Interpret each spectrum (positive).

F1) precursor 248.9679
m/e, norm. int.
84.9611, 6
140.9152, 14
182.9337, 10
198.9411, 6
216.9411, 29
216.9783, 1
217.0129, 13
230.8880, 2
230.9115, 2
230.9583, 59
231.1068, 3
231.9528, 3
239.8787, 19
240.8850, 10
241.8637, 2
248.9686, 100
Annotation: Likely inorganic or metal-containing ion. A better scan would help confirm this. Retention 23.1 min.

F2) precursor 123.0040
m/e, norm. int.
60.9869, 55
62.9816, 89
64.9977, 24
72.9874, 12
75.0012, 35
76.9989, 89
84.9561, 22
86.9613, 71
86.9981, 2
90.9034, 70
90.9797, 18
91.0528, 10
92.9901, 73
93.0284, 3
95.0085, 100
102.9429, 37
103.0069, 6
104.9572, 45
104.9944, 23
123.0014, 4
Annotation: Mass differences fit CO to 95.0085, CH2O2 to 76.9989, CH4S to 75.0012, C2H4O2 to 62.9816. Formula: undetermined. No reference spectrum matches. Retention 23.2 min.

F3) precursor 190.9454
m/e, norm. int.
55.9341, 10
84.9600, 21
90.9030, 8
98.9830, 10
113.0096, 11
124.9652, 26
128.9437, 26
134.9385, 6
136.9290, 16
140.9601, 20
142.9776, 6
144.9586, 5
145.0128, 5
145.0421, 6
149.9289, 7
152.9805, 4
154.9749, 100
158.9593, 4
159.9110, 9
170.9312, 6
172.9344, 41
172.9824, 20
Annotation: Likely inorganic or metal-containing ion. Retention 23.2 min.

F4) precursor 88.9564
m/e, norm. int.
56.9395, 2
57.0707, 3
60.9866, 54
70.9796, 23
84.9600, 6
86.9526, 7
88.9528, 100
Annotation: Likely inorganic or metal-containing ion. Retention 23.2 min.

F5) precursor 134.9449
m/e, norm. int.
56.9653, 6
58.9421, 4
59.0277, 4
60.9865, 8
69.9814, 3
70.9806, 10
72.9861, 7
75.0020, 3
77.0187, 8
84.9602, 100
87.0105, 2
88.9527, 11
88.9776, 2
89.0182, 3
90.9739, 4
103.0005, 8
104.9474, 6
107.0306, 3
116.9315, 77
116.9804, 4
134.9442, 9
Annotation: Likely inorganic or metal-containing ion. Retention 23.2 min.

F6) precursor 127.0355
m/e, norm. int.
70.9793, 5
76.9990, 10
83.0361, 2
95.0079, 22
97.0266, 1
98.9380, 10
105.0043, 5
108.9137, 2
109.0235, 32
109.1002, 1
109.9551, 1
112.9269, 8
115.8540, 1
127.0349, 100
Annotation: Mass differences fit H2O to 109.0235, CH4O to 95.0079. Formula: undetermined. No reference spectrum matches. Retention 23.2 min.

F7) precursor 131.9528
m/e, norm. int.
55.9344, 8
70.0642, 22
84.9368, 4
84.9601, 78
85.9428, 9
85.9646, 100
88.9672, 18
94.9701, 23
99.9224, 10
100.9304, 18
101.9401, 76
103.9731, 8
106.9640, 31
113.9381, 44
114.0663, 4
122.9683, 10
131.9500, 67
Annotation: Likely inorganic or metal-containing ion. Retention 23.3 min.

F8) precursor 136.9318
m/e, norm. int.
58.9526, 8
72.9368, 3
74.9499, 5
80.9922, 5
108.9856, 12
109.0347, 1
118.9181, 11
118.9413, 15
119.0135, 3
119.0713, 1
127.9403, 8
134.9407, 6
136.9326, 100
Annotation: Likely inorganic or metal-containing ion. A better scan would help confirm this. Retention 23.3 min.

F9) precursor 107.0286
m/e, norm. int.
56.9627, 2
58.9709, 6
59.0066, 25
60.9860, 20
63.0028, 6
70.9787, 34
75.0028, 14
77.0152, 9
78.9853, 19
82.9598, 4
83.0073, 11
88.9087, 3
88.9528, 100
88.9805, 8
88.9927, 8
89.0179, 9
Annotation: Mass differences fit CH4O to 75.0028, C2H6O to 60.9860. Formula: undetermined. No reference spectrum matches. Retention 23.3 min.

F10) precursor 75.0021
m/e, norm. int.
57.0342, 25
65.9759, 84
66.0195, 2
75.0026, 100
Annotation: Likely inorganic or metal-containing ion. A better scan would help confirm this. Retention 23.3 min.

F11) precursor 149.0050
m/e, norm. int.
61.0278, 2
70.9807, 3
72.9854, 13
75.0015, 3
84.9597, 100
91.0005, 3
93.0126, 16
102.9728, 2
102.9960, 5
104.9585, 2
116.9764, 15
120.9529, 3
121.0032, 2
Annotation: Likely inorganic or metal-containing ion. Retention 23.3 min.

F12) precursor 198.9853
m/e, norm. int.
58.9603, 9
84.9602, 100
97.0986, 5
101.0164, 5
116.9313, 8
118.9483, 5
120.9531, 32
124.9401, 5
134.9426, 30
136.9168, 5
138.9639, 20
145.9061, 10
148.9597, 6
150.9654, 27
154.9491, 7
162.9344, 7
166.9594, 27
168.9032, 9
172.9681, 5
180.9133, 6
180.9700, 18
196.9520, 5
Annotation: Likely inorganic or metal-containing ion. Retention 23.4 min.

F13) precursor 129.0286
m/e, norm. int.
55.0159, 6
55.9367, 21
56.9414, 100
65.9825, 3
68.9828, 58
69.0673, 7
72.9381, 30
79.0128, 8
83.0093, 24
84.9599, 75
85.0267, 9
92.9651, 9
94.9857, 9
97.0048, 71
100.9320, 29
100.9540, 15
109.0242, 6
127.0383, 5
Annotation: Likely inorganic or metal-containing ion. A better scan would help confirm this. Retention 23.5 min.

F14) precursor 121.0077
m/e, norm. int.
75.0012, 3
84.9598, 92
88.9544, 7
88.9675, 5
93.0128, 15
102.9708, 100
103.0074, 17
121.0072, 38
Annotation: Likely inorganic or metal-containing ion. Retention 23.5 min.

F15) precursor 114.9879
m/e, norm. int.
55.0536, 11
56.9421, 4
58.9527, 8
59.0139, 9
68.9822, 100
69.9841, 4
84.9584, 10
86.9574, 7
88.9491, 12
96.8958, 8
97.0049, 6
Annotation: Likely inorganic or metal-containing ion. Retention 23.6 min.

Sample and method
Sample origin: Mus musculus
MS platform: 6545 Q-TOF LC/MS
Sample: health: ARDS model; extract: chloroform-methanol-water (1:3:1); material: bronchoalveolar lavage fluid; treatment: LPS ARDS plus IL4 engineered EVs; latitude and longitude as deposited: 40.00 N, 83.02 W
Title: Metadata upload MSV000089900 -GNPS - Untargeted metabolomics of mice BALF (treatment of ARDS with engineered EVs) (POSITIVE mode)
